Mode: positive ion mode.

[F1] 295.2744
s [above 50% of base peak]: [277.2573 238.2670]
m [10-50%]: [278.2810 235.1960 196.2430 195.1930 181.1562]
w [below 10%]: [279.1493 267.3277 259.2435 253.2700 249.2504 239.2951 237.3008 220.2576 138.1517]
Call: Ion formula probably C18H35N2O+. Much of the strong signal is not assigned to this ion. RT = 4704 s

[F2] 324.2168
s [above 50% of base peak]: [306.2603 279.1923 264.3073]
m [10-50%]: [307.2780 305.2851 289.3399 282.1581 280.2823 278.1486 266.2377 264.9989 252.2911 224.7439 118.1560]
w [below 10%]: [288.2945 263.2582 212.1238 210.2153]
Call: Ion formula probably C18H30NO4+. Much of the strong signal is not assigned to this ion. RT = 4716 s

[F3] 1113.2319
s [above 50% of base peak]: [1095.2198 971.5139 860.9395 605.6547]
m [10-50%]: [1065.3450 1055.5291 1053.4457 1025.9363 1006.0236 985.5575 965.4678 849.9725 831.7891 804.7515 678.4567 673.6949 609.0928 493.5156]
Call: Precursor loses H2O to 1095.2198. No formula scored well. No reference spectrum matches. RT = 4750 s

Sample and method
Organism or sample type: Homo sapiens
Acquired on: LTQ Orbitrap Velos
Run details: time: 0 h; treatment: icMERS-CoV infection; method: lipidomics LC-MS/MS positive mode, HSS T3 column, LTQ Orbitrap Velos; material: primary human airway epithelial cells
Title: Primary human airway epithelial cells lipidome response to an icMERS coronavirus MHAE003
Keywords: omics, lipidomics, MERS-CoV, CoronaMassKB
